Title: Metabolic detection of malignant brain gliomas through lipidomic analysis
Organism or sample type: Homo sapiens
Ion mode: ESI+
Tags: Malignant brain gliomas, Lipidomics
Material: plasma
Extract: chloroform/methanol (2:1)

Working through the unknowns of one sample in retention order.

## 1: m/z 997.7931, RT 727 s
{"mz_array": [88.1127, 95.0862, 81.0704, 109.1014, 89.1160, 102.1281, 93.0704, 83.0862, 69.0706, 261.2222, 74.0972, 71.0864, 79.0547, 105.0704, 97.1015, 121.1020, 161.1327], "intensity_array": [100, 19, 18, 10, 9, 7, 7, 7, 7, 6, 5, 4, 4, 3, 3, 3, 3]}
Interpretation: Best ion formula, uncertain: C58H109O12+. This ion alone may not settle the call. Much of the strong signal is not assigned to this ion.

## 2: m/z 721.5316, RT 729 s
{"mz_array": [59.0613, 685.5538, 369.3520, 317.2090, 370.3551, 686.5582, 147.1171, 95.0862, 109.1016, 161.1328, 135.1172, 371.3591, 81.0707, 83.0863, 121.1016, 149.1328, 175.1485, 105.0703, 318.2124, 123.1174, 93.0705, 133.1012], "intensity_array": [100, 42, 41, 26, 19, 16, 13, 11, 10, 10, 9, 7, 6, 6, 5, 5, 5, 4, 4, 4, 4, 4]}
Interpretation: Fragments with one fitting formula: 161.1328 C12H17+, 149.1328 C11H17+, 147.1171 C11H15+, 135.1172 C10H15+, 121.1016 C9H13+, 109.1016 C8H13+, 95.0862 C7H11+, 83.0863 C6H11+, 81.0707 C6H9+, 59.0613 C2H7N2+.

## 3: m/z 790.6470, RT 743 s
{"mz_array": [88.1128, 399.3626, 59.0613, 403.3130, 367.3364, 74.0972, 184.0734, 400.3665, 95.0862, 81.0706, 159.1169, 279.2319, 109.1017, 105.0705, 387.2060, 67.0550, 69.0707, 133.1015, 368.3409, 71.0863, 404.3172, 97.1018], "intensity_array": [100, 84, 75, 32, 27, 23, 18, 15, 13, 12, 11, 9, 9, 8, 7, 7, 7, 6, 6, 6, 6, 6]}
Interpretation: Fragments with one fitting formula: 159.1169 C12H15+, 133.1015 C10H13+, 109.1017 C8H13+, 105.0705 C8H9+, 97.1018 C7H13+, 95.0862 C7H11+, 88.1128 C5H14N+, 81.0706 C6H9+, 74.0972 C4H12N+, 71.0863 C5H11+, 69.0707 C5H9+, 67.0550 C5H7+, 59.0613 C2H7N2+.

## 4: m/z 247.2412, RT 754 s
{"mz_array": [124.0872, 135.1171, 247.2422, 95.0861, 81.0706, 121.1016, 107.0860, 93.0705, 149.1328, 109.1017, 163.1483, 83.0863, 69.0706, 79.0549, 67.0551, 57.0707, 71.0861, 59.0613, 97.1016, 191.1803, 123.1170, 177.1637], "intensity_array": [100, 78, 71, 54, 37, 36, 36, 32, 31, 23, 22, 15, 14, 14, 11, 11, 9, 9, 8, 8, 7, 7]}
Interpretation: Ion formula C18H31+; adduct and structure open. (p = 1.00).
Peak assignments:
57.0707: C4H9+ (loss of C14H22)
67.0551: C5H7+ (loss of C13H24)
69.0706: C5H9+ (loss of C13H22)
71.0861: C5H11+ (loss of C13H20)
79.0549: C6H7+ (loss of C12H24)
81.0706: C6H9+ (loss of C12H22)
83.0863: C6H11+ (loss of C12H20)
93.0705: C7H9+ (loss of C11H22)
95.0861: C7H11+ (loss of C11H20)
97.1016: C7H13+ (loss of C11H18)
107.0860: C8H11+ (loss of C10H20)
109.1017: C8H13+ (loss of C10H18)
121.1016: C9H13+ (loss of C9H18)
123.1170: C9H15+ (loss of C9H16)
135.1171: C10H15+ (loss of C8H16)
149.1328: C11H17+ (loss of C7H14)
163.1483: C12H19+ (loss of C6H12)
177.1637: C13H21+ (loss of C5H10)
191.1803: C14H23+ (loss of C4H8)
247.2422: C18H31+ (precursor)

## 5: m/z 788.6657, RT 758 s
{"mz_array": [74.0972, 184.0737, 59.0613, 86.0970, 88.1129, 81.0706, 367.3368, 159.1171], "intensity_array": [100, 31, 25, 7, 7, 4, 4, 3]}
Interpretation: Fragments with one fitting formula: 88.1129 C5H14N+, 86.0970 C5H12N+, 74.0972 C4H12N+, 59.0613 C2H7N2+.

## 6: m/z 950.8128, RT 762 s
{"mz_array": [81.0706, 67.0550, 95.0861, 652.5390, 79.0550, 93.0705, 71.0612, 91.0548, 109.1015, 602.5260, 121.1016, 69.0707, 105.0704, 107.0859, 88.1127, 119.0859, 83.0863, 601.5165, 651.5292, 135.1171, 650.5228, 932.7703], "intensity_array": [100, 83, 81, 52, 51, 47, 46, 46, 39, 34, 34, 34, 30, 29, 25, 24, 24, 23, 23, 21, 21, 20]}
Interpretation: Ion formula C61H108NO6+; adduct and structure open. Likely class: Glycerolipids. This scan alone may not settle the call. (p = 0.98).
Peak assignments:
67.0550: C5H7+
69.0707: C5H9+
79.0550: C6H7+
81.0706: C6H9+
83.0863: C6H11+
91.0548: C7H7+
93.0705: C7H9+
95.0861: C7H11+
105.0704: C8H9+
107.0859: C8H11+
109.1015: C8H13+
119.0859: C9H11+
121.1016: C9H13+
135.1171: C10H15+
602.5260: C39H70O4+•

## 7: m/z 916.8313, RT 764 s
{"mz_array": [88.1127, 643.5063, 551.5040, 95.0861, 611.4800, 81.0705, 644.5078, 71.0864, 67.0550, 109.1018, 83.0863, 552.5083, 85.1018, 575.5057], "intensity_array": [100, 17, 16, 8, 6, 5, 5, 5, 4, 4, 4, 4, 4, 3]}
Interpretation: Fragments with one fitting formula: 95.0861 C7H11+, 88.1127 C5H14N+, 81.0705 C6H9+.

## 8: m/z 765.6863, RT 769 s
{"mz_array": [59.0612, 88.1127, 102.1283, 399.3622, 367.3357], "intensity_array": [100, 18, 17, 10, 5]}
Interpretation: Best ion formula, uncertain: C50H89N2O3+. This ion alone may not settle the call. (p = 0.82).
Peak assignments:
59.0612: C2H7N2+
88.1127: C5H14N+
102.1283: C6H16N+

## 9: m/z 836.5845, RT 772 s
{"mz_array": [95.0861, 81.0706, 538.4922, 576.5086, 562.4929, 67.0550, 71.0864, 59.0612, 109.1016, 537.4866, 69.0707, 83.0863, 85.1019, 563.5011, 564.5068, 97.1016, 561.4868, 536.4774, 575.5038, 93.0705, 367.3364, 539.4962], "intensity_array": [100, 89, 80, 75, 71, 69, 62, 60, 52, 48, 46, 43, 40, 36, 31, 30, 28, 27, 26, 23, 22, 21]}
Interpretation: Fragments with one fitting formula: 109.1016 C8H13+, 97.1016 C7H13+, 95.0861 C7H11+, 93.0705 C7H9+, 85.1019 C6H13+, 83.0863 C6H11+, 81.0706 C6H9+, 71.0864 C5H11+, 69.0707 C5H9+, 67.0550 C5H7+, 59.0612 C2H7N2+.

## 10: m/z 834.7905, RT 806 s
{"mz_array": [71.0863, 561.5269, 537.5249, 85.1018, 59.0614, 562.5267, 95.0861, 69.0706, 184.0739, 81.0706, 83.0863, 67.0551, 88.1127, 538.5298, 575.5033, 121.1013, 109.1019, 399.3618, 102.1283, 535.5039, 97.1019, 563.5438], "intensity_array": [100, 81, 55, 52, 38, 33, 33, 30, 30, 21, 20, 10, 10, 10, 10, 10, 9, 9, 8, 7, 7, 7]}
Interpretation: Fragments with one fitting formula: 121.1013 C9H13+, 109.1019 C8H13+, 102.1283 C6H16N+, 97.1019 C7H13+, 95.0861 C7H11+, 88.1127 C5H14N+, 85.1018 C6H13+, 83.0863 C6H11+, 81.0706 C6H9+, 71.0863 C5H11+, 69.0706 C5H9+, 67.0551 C5H7+, 59.0614 C2H7N2+.

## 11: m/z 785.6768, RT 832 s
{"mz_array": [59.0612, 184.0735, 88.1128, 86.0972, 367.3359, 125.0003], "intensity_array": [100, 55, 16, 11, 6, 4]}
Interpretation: Fragments with one fitting formula: 88.1128 C5H14N+, 86.0972 C5H12N+, 59.0612 C2H7N2+.

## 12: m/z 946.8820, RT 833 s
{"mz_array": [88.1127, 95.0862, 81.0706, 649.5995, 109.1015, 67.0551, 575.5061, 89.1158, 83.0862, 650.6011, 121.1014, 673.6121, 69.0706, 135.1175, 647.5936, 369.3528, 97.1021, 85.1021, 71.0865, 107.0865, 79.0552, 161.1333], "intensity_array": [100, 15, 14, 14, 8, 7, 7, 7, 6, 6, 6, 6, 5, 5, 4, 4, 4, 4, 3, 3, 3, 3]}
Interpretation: Ion formula C60H116NO6+; adduct and structure open. Likely class: Glycerolipids. This scan alone may not settle the call. (p = 0.93).
Peak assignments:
67.0551: C5H7+
69.0706: C5H9+
81.0706: C6H9+
83.0862: C6H11+
95.0862: C7H11+
97.1021: C7H13+
109.1015: C8H13+
121.1014: C9H13+
135.1175: C10H15+
369.3528: C27H45+
575.5061: C37H67O4+
673.6121: C44H81O4+

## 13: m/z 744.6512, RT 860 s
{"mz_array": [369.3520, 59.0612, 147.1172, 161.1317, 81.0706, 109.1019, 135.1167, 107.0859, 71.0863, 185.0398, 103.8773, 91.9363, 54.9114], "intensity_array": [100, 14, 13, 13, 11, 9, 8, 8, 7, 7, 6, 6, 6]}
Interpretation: Fragments with one fitting formula: 147.1172 C11H15+, 135.1167 C10H15+, 109.1019 C8H13+, 107.0859 C8H11+, 81.0706 C6H9+, 71.0863 C5H11+, 59.0612 C2H7N2+.

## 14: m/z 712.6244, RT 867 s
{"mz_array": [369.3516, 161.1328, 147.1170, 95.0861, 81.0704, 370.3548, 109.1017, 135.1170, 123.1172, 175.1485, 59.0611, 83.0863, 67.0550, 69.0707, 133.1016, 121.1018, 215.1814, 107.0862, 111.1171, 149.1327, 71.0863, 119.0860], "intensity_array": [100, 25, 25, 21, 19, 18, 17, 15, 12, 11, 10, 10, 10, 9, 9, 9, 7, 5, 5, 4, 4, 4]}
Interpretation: [M+NH4]+ of C46H78O4; a weak lead is CCCCCCCCC=CCCCCCCCC(=O)OC(=O)OC1CCC2(C)C(=CCC3C2CCC2(C)C(C(C)CCCC(C)C)CCC32)C1 or something close to it. Likely class: Steroids and steroid derivatives. (p = 0.52).
Peak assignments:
67.0550: C5H7+
69.0707: C5H9+
81.0704: C6H9+
83.0863: C6H11+
95.0861: C7H11+
107.0862: C8H11+
109.1017: C8H13+
111.1171: C8H15+
121.1018: C9H13+
123.1172: C9H15+
133.1016: C10H13+
135.1170: C10H15+
147.1170: C11H15+
149.1327: C11H17+
161.1328: C12H17+
175.1485: C13H19+
215.1814: C16H23+
369.3516: C27H45+

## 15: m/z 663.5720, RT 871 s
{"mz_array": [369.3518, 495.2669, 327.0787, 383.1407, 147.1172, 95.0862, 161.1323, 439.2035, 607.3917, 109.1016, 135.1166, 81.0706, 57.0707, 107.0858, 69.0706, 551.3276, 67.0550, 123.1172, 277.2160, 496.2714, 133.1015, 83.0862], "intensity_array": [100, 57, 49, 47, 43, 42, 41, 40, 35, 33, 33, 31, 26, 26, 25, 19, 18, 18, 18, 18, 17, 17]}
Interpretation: Best ion formula, uncertain: C45H75O3+. (p = 0.59).
Peak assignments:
57.0707: C4H9+
67.0550: C5H7+
69.0706: C5H9+
81.0706: C6H9+
83.0862: C6H11+
95.0862: C7H11+
107.0858: C8H11+
109.1016: C8H13+
123.1172: C9H15+
133.1015: C10H13+
135.1166: C10H15+
147.1172: C11H15+
161.1323: C12H17+
277.2160: C18H29O2+
369.3518: C27H45+

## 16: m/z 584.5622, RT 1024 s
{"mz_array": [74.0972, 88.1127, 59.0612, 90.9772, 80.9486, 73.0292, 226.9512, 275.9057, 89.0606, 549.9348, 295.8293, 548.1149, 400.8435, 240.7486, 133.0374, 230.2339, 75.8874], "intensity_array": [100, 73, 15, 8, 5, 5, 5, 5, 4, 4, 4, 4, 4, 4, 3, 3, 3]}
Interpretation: Tentative formulas, best first: C36H74NO4+, score 0.64. Fragments with one fitting formula: 88.1127 C5H14N+, 74.0972 C4H12N+, 73.0292 C3H5O2+.
